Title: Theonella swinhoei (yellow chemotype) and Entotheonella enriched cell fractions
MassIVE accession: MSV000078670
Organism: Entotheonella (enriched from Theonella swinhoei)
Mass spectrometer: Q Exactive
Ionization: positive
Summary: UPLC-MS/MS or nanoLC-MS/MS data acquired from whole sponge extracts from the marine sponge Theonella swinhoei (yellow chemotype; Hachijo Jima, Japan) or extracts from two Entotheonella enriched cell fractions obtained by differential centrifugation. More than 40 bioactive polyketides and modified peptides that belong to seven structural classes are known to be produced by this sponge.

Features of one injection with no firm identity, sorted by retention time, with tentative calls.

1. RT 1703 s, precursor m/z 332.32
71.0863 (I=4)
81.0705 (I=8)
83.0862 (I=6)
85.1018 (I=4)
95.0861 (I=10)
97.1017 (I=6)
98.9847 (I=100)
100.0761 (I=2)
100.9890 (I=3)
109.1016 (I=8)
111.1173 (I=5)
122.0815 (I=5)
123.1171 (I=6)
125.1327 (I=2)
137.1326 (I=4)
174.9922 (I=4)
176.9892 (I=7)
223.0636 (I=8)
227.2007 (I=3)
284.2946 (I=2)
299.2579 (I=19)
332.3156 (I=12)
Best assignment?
Fragments with one fitting formula: 123.1171 C9H15+, 122.0815 C4H12NO3+, 109.1016 C8H13+, 97.1017 C7H13+, 95.0861 C7H11+, 83.0862 C6H11+, 81.0705 C6H9+.

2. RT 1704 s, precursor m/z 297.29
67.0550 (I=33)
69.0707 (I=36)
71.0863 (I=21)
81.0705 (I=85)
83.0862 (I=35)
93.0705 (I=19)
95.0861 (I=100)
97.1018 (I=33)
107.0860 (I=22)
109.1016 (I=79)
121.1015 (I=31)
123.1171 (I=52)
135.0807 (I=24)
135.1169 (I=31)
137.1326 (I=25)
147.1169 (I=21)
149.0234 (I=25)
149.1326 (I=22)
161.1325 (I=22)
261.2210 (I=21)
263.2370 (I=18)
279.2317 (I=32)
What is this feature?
Fragments with one fitting formula: 137.1326 C10H17+, 123.1171 C9H15+, 109.1016 C8H13+, 97.1018 C7H13+, 95.0861 C7H11+, 93.0705 C7H9+, 83.0862 C6H11+, 81.0705 C6H9+, 71.0863 C5H11+, 69.0707 C5H9+, 67.0550 C5H7+.

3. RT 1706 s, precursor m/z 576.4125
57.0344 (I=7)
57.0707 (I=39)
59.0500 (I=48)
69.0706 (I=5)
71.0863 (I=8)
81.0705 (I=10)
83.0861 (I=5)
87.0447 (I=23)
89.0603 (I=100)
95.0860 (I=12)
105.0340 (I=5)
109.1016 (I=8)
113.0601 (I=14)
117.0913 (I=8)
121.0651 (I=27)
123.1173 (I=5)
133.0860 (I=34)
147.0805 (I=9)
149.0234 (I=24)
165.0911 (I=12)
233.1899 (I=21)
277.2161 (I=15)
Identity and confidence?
Fragments with one fitting formula: 121.0651 C8H9O+, 117.0913 C6H13O2+, 113.0601 C6H9O2+, 109.1016 C8H13+, 95.0860 C7H11+, 89.0603 C4H9O2+, 87.0447 C4H7O2+, 83.0861 C6H11+, 81.0705 C6H9+, 71.0863 C5H11+, 69.0706 C5H9+, 59.0500 C3H7O+. Possible markers: 89.0603 (polyethylene glycol unit).

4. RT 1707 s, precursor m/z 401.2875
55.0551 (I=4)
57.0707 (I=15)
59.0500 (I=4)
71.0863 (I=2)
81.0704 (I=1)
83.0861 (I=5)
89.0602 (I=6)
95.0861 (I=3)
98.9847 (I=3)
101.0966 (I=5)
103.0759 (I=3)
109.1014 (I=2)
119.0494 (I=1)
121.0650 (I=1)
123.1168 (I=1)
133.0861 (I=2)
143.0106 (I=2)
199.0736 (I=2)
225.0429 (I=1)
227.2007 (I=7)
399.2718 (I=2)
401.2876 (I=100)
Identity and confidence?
Fragments with one fitting formula: 123.1168 C9H15+, 121.0650 C8H9O+, 109.1014 C8H13+, 103.0759 C5H11O2+, 101.0966 C6H13O+, 95.0861 C7H11+, 89.0602 C4H9O2+, 83.0861 C6H11+, 81.0704 C6H9+, 71.0863 C5H11+, 59.0500 C3H7O+. Possible markers: 89.0602 (polyethylene glycol unit).

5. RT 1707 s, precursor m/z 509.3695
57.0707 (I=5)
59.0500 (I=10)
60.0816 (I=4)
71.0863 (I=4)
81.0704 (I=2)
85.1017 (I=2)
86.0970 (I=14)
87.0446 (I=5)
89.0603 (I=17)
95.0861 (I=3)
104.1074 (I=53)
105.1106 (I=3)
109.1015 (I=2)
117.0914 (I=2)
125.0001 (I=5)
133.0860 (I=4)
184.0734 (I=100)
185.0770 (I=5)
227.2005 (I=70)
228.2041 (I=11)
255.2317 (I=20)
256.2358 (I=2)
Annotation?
Fragments with one fitting formula: 104.1074 C5H14NO+, 89.0603 C4H9O2+, 86.0970 C5H12N+, 59.0500 C3H7O+. Possible markers: 104.1074 (choline), 89.0603 (polyethylene glycol unit).

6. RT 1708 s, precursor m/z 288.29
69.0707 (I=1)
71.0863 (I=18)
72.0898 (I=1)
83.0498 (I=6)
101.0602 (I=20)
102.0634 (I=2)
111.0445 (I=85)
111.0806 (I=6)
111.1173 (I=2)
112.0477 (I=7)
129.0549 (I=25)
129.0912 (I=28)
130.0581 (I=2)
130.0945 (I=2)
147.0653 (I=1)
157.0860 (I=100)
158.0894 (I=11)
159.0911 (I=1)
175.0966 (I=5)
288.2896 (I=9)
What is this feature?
Fragments with one fitting formula: 83.0498 C5H7O+, 71.0863 C5H11+.

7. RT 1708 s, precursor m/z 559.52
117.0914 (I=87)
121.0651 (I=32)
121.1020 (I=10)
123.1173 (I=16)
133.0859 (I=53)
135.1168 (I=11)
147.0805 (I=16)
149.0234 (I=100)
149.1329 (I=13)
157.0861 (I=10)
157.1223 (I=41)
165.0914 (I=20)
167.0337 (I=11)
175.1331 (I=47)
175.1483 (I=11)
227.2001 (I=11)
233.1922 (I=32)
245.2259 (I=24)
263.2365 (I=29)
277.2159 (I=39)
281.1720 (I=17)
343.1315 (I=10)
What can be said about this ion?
Fragments with one fitting formula: 149.1329 C11H17+, 135.1168 C10H15+, 123.1173 C9H15+, 121.1020 C9H13+, 121.0651 C8H9O+, 117.0914 C6H13O2+.

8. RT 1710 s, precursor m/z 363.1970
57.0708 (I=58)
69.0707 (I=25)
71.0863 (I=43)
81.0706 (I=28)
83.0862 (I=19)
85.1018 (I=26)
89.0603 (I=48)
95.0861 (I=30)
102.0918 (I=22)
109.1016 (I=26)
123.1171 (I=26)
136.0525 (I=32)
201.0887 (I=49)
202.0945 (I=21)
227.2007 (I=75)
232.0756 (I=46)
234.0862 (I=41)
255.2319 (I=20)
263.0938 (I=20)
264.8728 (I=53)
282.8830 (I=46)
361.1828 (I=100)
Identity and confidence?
Fragments with one fitting formula: 123.1171 C9H15+, 109.1016 C8H13+, 102.0918 C5H12NO+, 95.0861 C7H11+, 89.0603 C4H9O2+, 85.1018 C6H13+, 83.0862 C6H11+, 81.0706 C6H9+, 71.0863 C5H11+, 69.0707 C5H9+. Possible markers: 89.0603 (polyethylene glycol unit).

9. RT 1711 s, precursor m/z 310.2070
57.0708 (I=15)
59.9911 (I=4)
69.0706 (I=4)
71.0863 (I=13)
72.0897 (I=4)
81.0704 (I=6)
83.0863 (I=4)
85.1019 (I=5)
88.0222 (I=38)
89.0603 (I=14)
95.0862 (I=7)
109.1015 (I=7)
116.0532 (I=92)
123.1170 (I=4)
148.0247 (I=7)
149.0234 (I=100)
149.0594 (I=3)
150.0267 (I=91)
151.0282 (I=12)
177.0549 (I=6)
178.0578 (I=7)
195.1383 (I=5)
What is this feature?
Fragments with one fitting formula: 109.1015 C8H13+, 95.0862 C7H11+, 89.0603 C4H9O2+, 85.1019 C6H13+, 81.0704 C6H9+, 71.0863 C5H11+.

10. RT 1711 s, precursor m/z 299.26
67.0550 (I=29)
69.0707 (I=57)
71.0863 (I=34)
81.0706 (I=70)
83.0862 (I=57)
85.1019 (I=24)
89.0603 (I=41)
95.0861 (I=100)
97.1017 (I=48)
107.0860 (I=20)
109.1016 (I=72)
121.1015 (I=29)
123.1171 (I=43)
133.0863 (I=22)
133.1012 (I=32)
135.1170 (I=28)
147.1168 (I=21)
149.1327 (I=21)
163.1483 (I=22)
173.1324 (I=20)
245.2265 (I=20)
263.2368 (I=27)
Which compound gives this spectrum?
Fragments with one fitting formula: 123.1171 C9H15+, 109.1016 C8H13+, 97.1017 C7H13+, 95.0861 C7H11+, 89.0603 C4H9O2+, 85.1019 C6H13+, 83.0862 C6H11+, 81.0706 C6H9+, 71.0863 C5H11+, 69.0707 C5H9+, 67.0550 C5H7+. Possible markers: 89.0603 (polyethylene glycol unit).

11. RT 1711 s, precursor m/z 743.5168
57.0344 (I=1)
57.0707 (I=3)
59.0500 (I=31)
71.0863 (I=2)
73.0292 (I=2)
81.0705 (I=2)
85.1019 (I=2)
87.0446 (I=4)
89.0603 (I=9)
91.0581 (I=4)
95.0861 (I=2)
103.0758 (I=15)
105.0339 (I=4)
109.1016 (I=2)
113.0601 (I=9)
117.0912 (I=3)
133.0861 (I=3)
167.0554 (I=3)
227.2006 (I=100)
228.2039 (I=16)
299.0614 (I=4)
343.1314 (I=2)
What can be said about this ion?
Fragments with one fitting formula: 113.0601 C6H9O2+, 103.0758 C5H11O2+, 89.0603 C4H9O2+, 59.0500 C3H7O+.

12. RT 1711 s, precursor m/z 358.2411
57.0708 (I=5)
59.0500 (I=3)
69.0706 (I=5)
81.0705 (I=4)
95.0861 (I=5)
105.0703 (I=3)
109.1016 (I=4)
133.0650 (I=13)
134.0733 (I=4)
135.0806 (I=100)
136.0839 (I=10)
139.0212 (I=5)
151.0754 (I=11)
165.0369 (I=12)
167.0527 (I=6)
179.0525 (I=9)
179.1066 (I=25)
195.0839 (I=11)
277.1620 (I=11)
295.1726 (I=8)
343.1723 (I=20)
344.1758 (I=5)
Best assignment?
Fragments with one fitting formula: 95.0861 C7H11+, 69.0706 C5H9+.

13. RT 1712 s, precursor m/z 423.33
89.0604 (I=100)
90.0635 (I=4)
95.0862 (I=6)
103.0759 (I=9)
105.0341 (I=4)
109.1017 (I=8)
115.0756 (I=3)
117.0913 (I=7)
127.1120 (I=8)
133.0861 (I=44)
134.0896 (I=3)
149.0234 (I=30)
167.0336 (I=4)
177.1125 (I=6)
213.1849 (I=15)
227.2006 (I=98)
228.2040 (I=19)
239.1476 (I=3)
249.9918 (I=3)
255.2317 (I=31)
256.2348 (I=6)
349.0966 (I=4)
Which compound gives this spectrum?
Fragments with one fitting formula: 127.1120 C8H15O+, 117.0913 C6H13O2+, 109.1017 C8H13+, 103.0759 C5H11O2+, 95.0862 C7H11+, 89.0604 C4H9O2+. Possible markers: 89.0604 (polyethylene glycol unit).

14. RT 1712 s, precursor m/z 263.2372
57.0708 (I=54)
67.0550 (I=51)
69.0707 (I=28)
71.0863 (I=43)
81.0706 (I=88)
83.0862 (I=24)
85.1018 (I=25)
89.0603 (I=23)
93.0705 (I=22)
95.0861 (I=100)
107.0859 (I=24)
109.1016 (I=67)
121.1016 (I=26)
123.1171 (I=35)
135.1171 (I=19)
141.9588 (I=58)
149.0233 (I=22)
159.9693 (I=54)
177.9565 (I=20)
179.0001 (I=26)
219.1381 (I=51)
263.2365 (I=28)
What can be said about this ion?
Fragments with one fitting formula: 135.1171 C10H15+, 123.1171 C9H15+, 121.1016 C9H13+, 109.1016 C8H13+, 107.0859 C8H11+, 95.0861 C7H11+, 93.0705 C7H9+, 85.1018 C6H13+, 83.0862 C6H11+, 81.0706 C6H9+, 71.0863 C5H11+, 69.0707 C5H9+, 67.0550 C5H7+.

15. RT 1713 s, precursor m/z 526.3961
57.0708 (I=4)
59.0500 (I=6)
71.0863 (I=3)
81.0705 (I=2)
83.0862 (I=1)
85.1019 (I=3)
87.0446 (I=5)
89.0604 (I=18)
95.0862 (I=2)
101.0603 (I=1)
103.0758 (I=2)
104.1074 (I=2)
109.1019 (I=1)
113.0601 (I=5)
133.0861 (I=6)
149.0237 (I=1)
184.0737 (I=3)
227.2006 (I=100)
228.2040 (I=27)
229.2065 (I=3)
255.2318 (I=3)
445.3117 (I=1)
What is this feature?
Fragments with one fitting formula: 89.0604 C4H9O2+, 87.0446 C4H7O2+. Possible markers: 89.0604 (polyethylene glycol unit).

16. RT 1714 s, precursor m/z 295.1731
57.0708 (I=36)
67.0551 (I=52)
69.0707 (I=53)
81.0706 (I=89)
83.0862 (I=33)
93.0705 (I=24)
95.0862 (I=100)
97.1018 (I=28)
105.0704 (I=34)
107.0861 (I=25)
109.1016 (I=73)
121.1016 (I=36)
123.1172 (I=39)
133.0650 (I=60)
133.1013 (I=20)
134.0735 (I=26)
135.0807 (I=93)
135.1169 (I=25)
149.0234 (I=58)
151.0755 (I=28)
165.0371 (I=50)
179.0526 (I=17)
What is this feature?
Fragments with one fitting formula: 135.1169 C10H15+, 135.0807 C9H11O+, 123.1172 C9H15+, 121.1016 C9H13+, 109.1016 C8H13+, 107.0861 C8H11+, 105.0704 C8H9+, 97.1018 C7H13+, 95.0862 C7H11+, 93.0705 C7H9+, 83.0862 C6H11+, 81.0706 C6H9+, 69.0707 C5H9+, 67.0551 C5H7+.

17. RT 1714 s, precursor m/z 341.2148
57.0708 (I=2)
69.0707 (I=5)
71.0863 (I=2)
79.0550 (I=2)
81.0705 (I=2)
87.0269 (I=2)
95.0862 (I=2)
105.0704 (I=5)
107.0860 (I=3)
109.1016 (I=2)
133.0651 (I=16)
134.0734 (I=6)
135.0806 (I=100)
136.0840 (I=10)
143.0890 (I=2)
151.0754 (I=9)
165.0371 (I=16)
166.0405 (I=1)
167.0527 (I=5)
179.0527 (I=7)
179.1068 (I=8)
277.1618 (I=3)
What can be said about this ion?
Fragments with one fitting formula: 135.0806 C9H11O+, 105.0704 C8H9+, 69.0707 C5H9+.

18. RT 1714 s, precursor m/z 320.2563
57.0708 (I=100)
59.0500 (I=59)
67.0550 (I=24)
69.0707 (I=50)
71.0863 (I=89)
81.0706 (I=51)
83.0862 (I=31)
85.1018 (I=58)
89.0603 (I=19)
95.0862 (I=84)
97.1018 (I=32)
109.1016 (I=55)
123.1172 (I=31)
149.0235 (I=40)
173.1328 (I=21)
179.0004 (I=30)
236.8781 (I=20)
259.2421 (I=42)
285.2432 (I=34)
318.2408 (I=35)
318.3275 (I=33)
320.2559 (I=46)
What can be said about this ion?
Fragments with one fitting formula: 123.1172 C9H15+, 109.1016 C8H13+, 97.1018 C7H13+, 95.0862 C7H11+, 89.0603 C4H9O2+, 85.1018 C6H13+, 83.0862 C6H11+, 81.0706 C6H9+, 71.0863 C5H11+, 69.0707 C5H9+, 67.0550 C5H7+. Possible markers: 89.0603 (polyethylene glycol unit).

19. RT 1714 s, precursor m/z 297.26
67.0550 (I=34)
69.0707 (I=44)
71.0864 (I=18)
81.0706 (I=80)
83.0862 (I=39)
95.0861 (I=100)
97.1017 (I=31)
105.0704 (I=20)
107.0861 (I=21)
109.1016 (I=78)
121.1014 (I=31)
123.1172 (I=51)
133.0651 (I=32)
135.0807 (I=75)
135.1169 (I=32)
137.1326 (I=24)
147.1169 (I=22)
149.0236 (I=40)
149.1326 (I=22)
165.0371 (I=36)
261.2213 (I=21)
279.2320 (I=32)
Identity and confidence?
Fragments with one fitting formula: 137.1326 C10H17+, 123.1172 C9H15+, 109.1016 C8H13+, 107.0861 C8H11+, 105.0704 C8H9+, 97.1017 C7H13+, 95.0861 C7H11+, 83.0862 C6H11+, 81.0706 C6H9+, 71.0864 C5H11+, 69.0707 C5H9+, 67.0550 C5H7+.

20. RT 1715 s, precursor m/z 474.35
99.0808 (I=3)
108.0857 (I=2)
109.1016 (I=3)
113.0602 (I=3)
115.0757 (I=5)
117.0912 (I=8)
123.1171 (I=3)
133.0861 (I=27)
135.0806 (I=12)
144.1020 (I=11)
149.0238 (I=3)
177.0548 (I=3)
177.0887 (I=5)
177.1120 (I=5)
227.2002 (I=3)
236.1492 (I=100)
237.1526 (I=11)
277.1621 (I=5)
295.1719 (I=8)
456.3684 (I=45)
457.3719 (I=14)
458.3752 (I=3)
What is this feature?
Fragments with one fitting formula: 117.0912 C6H13O2+, 115.0757 C6H11O2+.

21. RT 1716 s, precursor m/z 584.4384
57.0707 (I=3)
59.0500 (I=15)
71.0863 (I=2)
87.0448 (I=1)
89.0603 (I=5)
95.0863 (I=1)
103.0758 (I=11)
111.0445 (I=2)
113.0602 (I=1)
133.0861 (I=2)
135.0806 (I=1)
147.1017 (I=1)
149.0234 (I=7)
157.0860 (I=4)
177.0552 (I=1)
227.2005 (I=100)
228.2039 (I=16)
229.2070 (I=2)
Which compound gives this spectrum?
Fragments with one fitting formula: 103.0758 C5H11O2+, 89.0603 C4H9O2+, 59.0500 C3H7O+.

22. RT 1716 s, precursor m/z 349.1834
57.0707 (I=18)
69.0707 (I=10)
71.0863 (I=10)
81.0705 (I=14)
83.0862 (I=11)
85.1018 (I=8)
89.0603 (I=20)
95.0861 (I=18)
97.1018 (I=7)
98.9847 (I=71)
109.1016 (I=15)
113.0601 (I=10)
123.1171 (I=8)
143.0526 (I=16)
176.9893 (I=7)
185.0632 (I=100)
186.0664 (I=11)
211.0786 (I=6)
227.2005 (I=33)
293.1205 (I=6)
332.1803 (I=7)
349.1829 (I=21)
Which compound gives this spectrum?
Fragments with one fitting formula: 123.1171 C9H15+, 113.0601 C6H9O2+, 109.1016 C8H13+, 97.1018 C7H13+, 95.0861 C7H11+, 89.0603 C4H9O2+, 85.1018 C6H13+, 83.0862 C6H11+, 81.0705 C6H9+, 71.0863 C5H11+, 69.0707 C5H9+. Possible markers: 89.0603 (polyethylene glycol unit).
